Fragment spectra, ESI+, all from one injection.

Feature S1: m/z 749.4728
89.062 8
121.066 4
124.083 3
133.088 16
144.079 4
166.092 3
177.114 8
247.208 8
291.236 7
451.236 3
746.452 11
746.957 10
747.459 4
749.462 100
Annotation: Small ions: 89.062 C4H9O2+. Observed at 7.0 min.

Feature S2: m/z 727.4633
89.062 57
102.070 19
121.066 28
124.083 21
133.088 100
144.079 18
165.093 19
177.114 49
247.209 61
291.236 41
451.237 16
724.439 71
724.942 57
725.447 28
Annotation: Small ions: 89.062 C4H9O2+. Observed at 6.9 min.

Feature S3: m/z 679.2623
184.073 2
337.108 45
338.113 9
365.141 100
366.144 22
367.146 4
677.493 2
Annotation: Candidate ion formulas, none certain: C33H43O15+ 0.41. Observed at 8.1 min.

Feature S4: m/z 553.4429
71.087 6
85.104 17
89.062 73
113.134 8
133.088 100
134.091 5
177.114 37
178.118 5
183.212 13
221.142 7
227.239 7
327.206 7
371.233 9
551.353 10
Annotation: Small ions: 113.134 C8H17+, 71.087 C5H11+. Observed at 7.6 min.

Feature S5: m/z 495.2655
89.059 3
133.086 5
161.135 4 C12H17+
177.107 3
283.180 3
327.070 5
328.073 3
383.137 30 C22H24O4P+
384.147 6
439.137 3
439.201 44 C26H32O4P+ (loss of C4H8)
440.203 8
493.342 11
495.266 100 C30H40O4P+ (precursor)
Annotation: [M+H]+ of C30H39O4P; best candidate, uncertain: tris(4-tert-butylphenyl) phosphate, CC(C)(C)c1ccc(OP(=O)(Oc2ccc(C(C)(C)C)cc2)Oc2ccc(C(C)(C)C)cc2)cc1. Observed at 8.0 min.
Structure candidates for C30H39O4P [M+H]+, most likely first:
  63% tris(4-tert-butylphenyl) phosphate, CC(C)(C)c1ccc(OP(=O)(Oc2ccc(C(C)(C)C)cc2)Oc2ccc(C(C)(C)C)cc2)cc1
  4% Tris(tert-butylphenyl) phosphate, CC(C)(C)c1ccccc1OP(=O)(Oc1ccccc1C(C)(C)C)Oc1ccccc1C(C)(C)C
  3% tris(3-tert-butylphenyl) phosphate, CC(C)(C)c1cccc(OP(=O)(Oc2cccc(C(C)(C)C)c2)Oc2cccc(C(C)(C)C)c2)c1
  30% other

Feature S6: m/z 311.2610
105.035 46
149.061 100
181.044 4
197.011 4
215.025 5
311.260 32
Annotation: Candidate ion formulas, none certain: C19H35O3+ 0.32. Observed at 7.7 min.

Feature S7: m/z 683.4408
89.062 2
133.088 3 C6H13O3+
177.116 1
247.208 1 C17H27O+
337.109 3
338.114 3
339.118 1
365.140 7
366.144 8
367.148 2
680.411 1
680.913 1
681.434 1
683.444 100
Annotation: Ion formula probably C35H64NaO11+. A better scan would help confirm this. Observed at 7.1 min.
Structure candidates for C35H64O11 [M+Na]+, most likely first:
  36% CCCCCCCCCc1ccc(OCCOCCOCCOCCOCCOCCOCCOCCOCCOCCO)cc1
  64% other

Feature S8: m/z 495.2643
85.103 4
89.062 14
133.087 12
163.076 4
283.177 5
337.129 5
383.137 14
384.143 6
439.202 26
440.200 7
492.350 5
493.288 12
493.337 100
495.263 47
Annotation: Ion formula C30H40O4P+; adduct and structure open. A better scan would help confirm this. Observed at 8.0 min.

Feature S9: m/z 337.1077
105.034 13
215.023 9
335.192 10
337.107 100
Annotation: Ion formula probably C18H18NaO5+. A better scan would help confirm this. Observed at 7.1 min.

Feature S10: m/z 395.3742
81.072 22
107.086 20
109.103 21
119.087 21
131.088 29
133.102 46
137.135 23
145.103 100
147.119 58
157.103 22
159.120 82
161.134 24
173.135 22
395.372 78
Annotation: Small ions: 137.135 C10H17+, 109.103 C8H13+. Observed at 7.8 min.

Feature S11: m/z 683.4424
89.062 50 C4H9O2+
102.069 17
121.067 32 C8H9O+
124.083 26
133.087 100 C6H13O3+
144.079 14
147.082 15 C10H11O+
165.093 21 C10H13O2+
177.114 47 C8H17O4+
247.209 60 C17H27O+
291.236 41
680.414 82
680.916 60
681.416 31
Annotation: Ion formula probably C35H64NaO11+. A better scan would help confirm this. Observed at 7.0 min.
Structure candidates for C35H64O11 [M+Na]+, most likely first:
  36% CCCCCCCCCc1ccc(OCCOCCOCCOCCOCCOCCOCCOCCOCCOCCO)cc1
  64% other

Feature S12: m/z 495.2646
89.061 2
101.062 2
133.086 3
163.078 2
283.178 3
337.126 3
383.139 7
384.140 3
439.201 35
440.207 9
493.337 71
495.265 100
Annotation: Ion formula probably C30H40O4P+. A better scan would help confirm this. Observed at 8.1 min.

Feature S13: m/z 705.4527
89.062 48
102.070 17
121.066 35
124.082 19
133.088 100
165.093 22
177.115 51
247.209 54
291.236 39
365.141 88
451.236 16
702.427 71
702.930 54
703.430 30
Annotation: Small ions: 89.062 C4H9O2+. Observed at 7.0 min.

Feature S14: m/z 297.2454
81.072 17 C6H9+
93.071 8 C7H9+
95.087 30 C7H11+
107.086 8 C8H11+
109.103 17 C8H13+
121.103 9 C9H13+
135.118 9 C10H15+
141.128 6 C9H17O+
153.128 8 C10H17O+
169.124 14 C10H17O2+
169.160 31 C11H21O+
183.139 100 C11H19O2+
184.143 11
251.239 16 C17H31O+ (loss of CH2O2)
Annotation: Ion C18H33O3+, likely [M+H]+ of C18H32O3; structure open. Observed at 7.1 min.

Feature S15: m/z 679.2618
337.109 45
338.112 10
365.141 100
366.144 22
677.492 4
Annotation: Candidate ion formulas, none certain: C33H43O15+ 0.33. Observed at 8.1 min.

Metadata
Organism or sample type: Homo sapiens
Mass spectrometer: maXis
Preparation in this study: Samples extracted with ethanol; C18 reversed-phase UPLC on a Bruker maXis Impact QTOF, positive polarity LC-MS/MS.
Clinical group: healthy late preterm infant
Method: C18 RP-UPLC maXis Impact positive mode
Material: oral cavity swab
MassIVE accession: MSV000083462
